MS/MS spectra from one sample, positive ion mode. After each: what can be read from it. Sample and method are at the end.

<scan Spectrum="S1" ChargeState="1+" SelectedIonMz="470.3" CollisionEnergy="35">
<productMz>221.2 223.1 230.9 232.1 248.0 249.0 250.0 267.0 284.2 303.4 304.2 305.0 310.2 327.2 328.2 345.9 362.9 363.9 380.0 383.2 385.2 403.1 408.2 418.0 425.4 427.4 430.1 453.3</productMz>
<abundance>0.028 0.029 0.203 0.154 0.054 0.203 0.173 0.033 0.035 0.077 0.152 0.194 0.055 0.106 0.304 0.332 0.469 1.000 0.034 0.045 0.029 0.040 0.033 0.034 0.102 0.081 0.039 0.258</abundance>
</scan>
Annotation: Ion formula probably C20H40NO11+. This spectrum alone may not be enough to confirm it. tR 31.5 min.

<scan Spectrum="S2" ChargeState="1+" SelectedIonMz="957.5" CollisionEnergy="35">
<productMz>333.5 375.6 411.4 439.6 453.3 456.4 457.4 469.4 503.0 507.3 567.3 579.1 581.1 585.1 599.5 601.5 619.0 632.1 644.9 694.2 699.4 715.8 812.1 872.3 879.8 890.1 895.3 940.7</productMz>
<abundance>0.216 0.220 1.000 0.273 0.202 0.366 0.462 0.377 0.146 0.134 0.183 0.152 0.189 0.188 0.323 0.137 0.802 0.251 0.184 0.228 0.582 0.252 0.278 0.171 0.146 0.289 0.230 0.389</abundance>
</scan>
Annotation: Ion formula probably C48H77O19+. This spectrum alone may not be enough to confirm it. tR 30.9 min.

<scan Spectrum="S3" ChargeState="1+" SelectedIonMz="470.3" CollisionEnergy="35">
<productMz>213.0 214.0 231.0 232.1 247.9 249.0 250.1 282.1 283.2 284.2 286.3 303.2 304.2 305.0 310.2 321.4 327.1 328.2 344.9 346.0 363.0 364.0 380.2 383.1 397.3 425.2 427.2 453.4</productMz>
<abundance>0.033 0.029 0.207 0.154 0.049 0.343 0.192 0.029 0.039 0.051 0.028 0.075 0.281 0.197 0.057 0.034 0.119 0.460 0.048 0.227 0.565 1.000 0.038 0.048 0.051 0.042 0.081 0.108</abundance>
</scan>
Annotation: Ion formula probably C20H40NO11+. This spectrum alone may not be enough to confirm it. tR 31.5 min.

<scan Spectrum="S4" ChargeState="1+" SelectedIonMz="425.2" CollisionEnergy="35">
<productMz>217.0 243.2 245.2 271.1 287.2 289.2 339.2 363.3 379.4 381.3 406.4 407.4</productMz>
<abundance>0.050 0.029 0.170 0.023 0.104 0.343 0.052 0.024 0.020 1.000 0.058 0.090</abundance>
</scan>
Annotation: Ion formula probably C21H29O9+. This spectrum alone may not be enough to confirm it. tR 30.9 min.

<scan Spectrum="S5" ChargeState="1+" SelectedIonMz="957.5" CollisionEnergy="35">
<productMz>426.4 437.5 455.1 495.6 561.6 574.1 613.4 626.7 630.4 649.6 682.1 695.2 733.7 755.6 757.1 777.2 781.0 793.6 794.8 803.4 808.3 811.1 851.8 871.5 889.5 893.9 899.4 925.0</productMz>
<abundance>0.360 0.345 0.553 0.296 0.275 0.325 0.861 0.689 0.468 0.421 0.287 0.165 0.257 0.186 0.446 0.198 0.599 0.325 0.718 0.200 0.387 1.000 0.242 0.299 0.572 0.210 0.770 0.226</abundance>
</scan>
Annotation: Ion formula probably C48H77O19+. This spectrum alone may not be enough to confirm it. tR 31.6 min.

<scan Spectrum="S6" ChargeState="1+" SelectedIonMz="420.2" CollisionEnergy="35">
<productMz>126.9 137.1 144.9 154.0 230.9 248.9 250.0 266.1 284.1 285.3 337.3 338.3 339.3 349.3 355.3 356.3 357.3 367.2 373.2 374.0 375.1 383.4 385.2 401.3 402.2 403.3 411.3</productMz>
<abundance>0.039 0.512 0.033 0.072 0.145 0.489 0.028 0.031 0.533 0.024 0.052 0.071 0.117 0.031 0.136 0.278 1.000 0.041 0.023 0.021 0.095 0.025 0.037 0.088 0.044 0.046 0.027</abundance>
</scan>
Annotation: Ion formula probably C19H34NO9+. This spectrum alone may not be enough to confirm it. tR 30.9 min.

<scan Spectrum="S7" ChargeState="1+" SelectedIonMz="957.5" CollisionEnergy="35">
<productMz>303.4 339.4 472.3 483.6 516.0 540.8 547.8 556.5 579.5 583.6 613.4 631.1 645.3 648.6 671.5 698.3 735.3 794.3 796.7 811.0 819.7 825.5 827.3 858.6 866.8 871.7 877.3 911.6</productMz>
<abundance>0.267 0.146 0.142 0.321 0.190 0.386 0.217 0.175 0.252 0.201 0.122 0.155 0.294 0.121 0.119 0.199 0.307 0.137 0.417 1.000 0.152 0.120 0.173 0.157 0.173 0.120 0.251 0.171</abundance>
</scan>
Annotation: Ion formula probably C48H77O19+. This spectrum alone may not be enough to confirm it. tR 31.6 min.

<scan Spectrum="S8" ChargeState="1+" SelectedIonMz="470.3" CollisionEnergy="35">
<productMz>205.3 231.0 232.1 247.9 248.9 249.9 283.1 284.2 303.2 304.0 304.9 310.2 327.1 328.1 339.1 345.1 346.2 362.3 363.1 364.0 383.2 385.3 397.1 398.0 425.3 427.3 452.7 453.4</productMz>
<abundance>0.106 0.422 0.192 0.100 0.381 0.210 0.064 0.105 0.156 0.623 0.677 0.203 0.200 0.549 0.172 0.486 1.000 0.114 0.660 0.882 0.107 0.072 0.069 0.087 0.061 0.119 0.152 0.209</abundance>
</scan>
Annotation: Ion formula probably C20H40NO11+. This spectrum alone may not be enough to confirm it. tR 31.8 min.

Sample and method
Listed for the study as a whole: Medicago truncatula, blank sample
Acquired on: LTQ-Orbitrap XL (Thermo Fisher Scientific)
This injection: cultivar: Jemalong A17; treatment: Unlabeled; organism: Medicago truncatula; tissue: shoot
Project: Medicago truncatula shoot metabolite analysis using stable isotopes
